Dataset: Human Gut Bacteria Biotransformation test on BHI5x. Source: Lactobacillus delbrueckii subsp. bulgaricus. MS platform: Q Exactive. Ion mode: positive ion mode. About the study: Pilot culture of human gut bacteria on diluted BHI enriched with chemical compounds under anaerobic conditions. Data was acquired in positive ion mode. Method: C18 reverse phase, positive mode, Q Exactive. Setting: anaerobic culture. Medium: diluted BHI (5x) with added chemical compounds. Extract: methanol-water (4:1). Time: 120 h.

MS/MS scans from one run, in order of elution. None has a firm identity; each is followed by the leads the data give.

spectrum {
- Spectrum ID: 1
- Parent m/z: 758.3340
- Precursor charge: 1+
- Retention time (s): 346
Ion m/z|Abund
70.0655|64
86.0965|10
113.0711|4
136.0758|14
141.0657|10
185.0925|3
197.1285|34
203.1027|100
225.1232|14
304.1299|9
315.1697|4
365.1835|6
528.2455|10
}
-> Small ions: 141.0657 C6H9N2O2+, 136.0758 C8H10NO+, 86.0965 C5H12N+, 70.0655 C4H8N+. Possible markers: 70.0655 (proline immonium). No confident formula. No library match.

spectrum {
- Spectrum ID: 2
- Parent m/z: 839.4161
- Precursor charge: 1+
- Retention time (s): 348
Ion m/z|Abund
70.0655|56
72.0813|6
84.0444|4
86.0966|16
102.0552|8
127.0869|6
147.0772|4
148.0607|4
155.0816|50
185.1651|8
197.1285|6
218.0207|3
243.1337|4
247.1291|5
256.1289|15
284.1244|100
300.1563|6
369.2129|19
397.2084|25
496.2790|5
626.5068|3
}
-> Small ions: 155.0816 C7H11N2O2+, 127.0869 C6H11N2O+, 102.0552 C4H8NO2+, 86.0966 C5H12N+, 72.0813 C4H10N+, 70.0655 C4H8N+. Possible markers: 86.0966 (leucine or isoleucine immonium), 70.0655 (proline immonium). No confident formula. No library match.

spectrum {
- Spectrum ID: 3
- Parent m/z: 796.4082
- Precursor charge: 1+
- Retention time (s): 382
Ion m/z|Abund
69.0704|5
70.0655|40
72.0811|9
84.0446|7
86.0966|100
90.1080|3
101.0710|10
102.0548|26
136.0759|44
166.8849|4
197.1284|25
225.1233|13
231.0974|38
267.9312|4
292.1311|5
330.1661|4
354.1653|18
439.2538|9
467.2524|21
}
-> Small ions: 136.0759 C8H10NO+, 102.0548 C4H8NO2+, 101.0710 C4H9N2O+, 86.0966 C5H12N+, 84.0446 C4H6NO+, 72.0811 C4H10N+, 70.0655 C4H8N+. Possible markers: 136.0759 (tyrosine immonium), 86.0966 (leucine or isoleucine immonium), 70.0655 (proline immonium). No confident formula. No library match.

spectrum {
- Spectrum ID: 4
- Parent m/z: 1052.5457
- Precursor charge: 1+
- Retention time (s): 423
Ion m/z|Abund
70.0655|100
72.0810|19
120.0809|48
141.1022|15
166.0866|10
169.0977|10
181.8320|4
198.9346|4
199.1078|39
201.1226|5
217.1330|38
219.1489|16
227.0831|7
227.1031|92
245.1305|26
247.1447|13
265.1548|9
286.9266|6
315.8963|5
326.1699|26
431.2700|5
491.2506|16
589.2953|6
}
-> [M+H]+ of C55H73N9O12; a weak lead is CC(NC(=O)C(NC(=O)C(N)Cc1ccccc1)C(C)C)C(=O)N1CCCC1C(=O)NC(Cc1ccccc1)C(=O)N1CCCC1C(=O)NC(CCC(=O)O)C(=O)NC(C(=O)NC(Cc1ccccc1)C(=O)O)C(C)C or something close to it. Likely class: Carboxylic acids and derivatives. Confidence 0.64.
Annotated peaks: m/z 265.1548 C14H21N2O3+ | m/z 247.1447 C14H19N2O2+ | m/z 227.1031 C10H15N2O4+ | m/z 219.1489 C13H19N2O+ | m/z 217.1330 C13H17N2O+ | m/z 199.1078 C9H15N2O3+ | m/z 169.0977 C8H13N2O2+ | m/z 166.0866 C9H12NO2+ | m/z 141.1022 C7H13N2O+ | m/z 120.0809 C8H10N+ | m/z 72.0810 C4H10N+ | m/z 70.0655 C4H8N+
Candidates for C55H73N9O12 [M+H]+, with the chance of each: 64% CC(NC(=O)C(NC(=O)C(N)Cc1ccccc1)C(C)C)C(=O)N1CCCC1C(=O)NC(Cc1ccccc1)C(=O)N1CCCC1C(=O)NC(CCC(=O)O)C(=O)NC(C(=O)NC(Cc1ccccc1)C(=O)O)C(C)C | 36% other

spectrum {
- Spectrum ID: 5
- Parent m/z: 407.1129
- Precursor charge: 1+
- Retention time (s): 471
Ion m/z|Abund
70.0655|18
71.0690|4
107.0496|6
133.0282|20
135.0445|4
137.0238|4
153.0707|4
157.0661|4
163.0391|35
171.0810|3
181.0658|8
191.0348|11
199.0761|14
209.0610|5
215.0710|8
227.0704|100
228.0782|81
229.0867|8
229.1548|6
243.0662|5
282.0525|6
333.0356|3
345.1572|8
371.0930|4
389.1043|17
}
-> Small ions: 107.0496 C7H7O+, 70.0655 C4H8N+. Possible markers: 70.0655 (proline immonium). No confident formula. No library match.

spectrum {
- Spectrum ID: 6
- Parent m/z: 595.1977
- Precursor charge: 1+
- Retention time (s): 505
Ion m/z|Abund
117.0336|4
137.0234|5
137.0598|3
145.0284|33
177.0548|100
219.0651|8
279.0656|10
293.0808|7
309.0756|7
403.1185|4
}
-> Tentative formulas, best first: C35H31O9+ 0.50; C23H35N2O16+ 0.36. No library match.

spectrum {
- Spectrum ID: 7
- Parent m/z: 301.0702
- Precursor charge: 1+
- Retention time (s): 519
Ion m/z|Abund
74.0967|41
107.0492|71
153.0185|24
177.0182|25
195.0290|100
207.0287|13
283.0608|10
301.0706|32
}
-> Mass differences fit H2O to 283.0608. Small ions: 107.0492 C7H7O+, 74.0967 C4H12N+. Tentative formulas, best first: C11H14ClN4O4+ 0.10. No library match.

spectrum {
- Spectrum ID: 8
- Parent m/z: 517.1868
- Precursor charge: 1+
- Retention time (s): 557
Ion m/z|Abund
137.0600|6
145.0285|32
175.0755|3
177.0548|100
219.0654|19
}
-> Ion formula probably C30H29O8+. Confidence 0.70.
Annotated peaks: m/z 219.0654 C12H11O4+ | m/z 177.0548 C10H9O3+ | m/z 145.0285 C9H5O2+ | m/z 137.0600 C8H9O2+

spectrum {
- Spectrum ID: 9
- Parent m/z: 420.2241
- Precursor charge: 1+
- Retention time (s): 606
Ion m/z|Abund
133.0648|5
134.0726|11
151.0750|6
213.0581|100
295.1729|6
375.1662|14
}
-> Mass differences fit C2H7N to 375.1662. Tentative formulas, best first: C20H38NO4S2+ 0.15. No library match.

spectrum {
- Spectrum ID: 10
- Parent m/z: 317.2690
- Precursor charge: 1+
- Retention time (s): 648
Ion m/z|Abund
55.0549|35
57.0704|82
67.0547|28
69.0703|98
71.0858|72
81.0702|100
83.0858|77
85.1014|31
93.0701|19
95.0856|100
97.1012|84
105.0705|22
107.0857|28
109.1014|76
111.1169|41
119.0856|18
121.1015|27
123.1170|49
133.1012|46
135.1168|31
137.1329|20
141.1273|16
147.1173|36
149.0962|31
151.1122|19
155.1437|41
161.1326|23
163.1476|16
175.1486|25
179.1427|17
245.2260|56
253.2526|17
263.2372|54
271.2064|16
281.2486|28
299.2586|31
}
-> Likely 9,10-Dihydroxystearic acid, CCCCCCCCC(O)C(O)CCCCCCCC(=O)O or a close isomer (C18H36O4, [M+H]+). Likely class: Fatty Acyls. Confidence 0.82.
Annotated peaks: m/z 299.2586 C18H35O3+ loss of H2O | m/z 281.2486 C18H33O2+ loss of 2 H2O | m/z 263.2372 C18H31O+ loss of 3 H2O | m/z 253.2526 C17H33O+ loss of CH2O2 + H2O | m/z 245.2260 C18H29+ loss of H8O4 | m/z 163.1476 C12H19+ | m/z 161.1326 C12H17+ | m/z 155.1437 C10H19O+ | m/z 151.1122 C10H15O+ | m/z 149.0962 C10H13O+ | m/z 147.1173 C11H15+ | m/z 141.1273 C9H17O+ | m/z 137.1329 C10H17+ | m/z 135.1168 C10H15+ | m/z 133.1012 C10H13+ | m/z 123.1170 C9H15+ | m/z 121.1015 C9H13+ | m/z 119.0856 C9H11+ | m/z 111.1169 C8H15+ | m/z 109.1014 C8H13+ | m/z 107.0857 C8H11+ | m/z 105.0705 C8H9+ | m/z 97.1012 C7H13+ | m/z 95.0856 C7H11+ | m/z 93.0701 C7H9+ | m/z 85.1014 C6H13+ | m/z 83.0858 C6H11+ | m/z 81.0702 C6H9+ | m/z 71.0858 C5H11+ | m/z 69.0703 C5H9+ | m/z 67.0547 C5H7+ | m/z 57.0704 C4H9+ | m/z 55.0549 C4H7+
